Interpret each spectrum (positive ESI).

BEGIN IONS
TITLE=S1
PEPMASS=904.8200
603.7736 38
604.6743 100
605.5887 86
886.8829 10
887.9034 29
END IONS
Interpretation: Tentative composition C57H108NO6+. The selected precursor is its M+2 isotope peak. RT = 1691 s

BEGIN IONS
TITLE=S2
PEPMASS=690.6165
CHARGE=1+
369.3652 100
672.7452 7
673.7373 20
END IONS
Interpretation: Tentative composition C47H80NO2+. A better scan would help confirm this. Some main peaks are unassigned, so the spectrum may be mixed. RT = 1694 s

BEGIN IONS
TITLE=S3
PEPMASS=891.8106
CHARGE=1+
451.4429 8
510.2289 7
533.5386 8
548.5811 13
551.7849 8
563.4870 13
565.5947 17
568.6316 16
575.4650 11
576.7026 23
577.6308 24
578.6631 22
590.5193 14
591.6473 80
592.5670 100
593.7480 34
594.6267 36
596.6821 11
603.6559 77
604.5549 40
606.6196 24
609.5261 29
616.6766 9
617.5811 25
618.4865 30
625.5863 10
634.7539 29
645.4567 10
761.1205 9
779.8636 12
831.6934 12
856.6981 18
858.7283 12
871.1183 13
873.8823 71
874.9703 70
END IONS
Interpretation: Tentative composition C55H107N2O6+. Another ion of the same compound would help confirm this. RT = 1694 s

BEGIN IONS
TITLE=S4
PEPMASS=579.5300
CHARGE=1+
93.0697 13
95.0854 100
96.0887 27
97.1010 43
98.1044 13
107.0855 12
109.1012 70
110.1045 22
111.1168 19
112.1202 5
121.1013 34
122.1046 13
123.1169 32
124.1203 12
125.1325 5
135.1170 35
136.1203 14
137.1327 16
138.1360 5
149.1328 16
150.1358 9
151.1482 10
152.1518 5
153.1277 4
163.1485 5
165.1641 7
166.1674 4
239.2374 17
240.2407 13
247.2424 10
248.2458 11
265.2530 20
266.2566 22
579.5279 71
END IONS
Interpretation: By mass alone: 165.1641 C12H21+, 163.1485 C12H19+, 151.1482 C11H19+, 149.1328 C11H17+, 137.1327 C10H17+, 135.1170 C10H15+, 123.1169 C9H15+, 121.1013 C9H13+, 111.1168 C8H15+, 109.1012 C8H13+, 107.0855 C8H11+, 97.1010 C7H13+, 95.0854 C7H11+, 93.0697 C7H9+. No formula scored well. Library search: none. RT = 1694 s

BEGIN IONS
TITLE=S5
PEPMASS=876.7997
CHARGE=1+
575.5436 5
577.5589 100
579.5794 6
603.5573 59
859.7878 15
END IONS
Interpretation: Tentative composition C55H106NO6+. RT = 1696 s

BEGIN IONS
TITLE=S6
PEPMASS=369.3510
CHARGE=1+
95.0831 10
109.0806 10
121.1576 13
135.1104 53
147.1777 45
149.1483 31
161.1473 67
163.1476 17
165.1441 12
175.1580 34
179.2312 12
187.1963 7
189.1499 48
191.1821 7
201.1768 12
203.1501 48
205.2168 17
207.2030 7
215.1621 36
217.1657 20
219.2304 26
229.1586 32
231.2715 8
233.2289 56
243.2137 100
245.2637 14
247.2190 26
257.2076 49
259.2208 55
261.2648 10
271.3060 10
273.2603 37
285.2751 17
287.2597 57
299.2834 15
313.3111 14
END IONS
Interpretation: Composition C27H45+; not identified further. A better scan would help confirm this. Some main peaks are unassigned, so the spectrum may be mixed. RT = 1696 s

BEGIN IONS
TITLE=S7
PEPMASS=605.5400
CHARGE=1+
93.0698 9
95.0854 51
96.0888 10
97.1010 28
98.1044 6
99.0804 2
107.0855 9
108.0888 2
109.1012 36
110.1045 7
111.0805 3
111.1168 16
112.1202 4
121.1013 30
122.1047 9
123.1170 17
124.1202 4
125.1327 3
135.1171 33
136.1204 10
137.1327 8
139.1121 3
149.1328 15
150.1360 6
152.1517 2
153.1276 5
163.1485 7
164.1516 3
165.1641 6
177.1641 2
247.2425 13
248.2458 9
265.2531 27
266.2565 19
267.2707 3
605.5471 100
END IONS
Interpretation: By mass alone: 165.1641 C12H21+, 163.1485 C12H19+, 153.1276 C10H17O+, 149.1328 C11H17+, 139.1121 C9H15O+, 137.1327 C10H17+, 135.1171 C10H15+, 125.1327 C9H17+, 123.1170 C9H15+, 121.1013 C9H13+, 111.1168 C8H15+, 111.0805 C7H11O+, 109.1012 C8H13+, 107.0855 C8H11+, 97.1010 C7H13+, 95.0854 C7H11+, 93.0698 C7H9+. Tentative formulas, best first: C41H69N2O+ 0.15. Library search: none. RT = 1696 s

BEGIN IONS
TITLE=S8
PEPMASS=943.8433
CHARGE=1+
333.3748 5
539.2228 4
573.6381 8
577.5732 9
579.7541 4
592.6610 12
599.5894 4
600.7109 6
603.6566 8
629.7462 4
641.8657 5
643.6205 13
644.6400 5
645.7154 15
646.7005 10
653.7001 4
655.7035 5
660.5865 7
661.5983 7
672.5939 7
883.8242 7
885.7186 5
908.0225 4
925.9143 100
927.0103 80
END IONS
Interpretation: Composition C59H111N2O6+; not identified further. Another ion of the same compound would help confirm this. Some main peaks are unassigned, so the spectrum may be mixed. RT = 1697 s

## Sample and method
Instrument: LTQ Velos ETD
Study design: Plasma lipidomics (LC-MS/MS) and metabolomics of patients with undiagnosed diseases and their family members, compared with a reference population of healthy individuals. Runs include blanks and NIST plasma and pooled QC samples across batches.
Run type: pooled QC
Method: LC-MS/MS lipidomics, positive mode
Data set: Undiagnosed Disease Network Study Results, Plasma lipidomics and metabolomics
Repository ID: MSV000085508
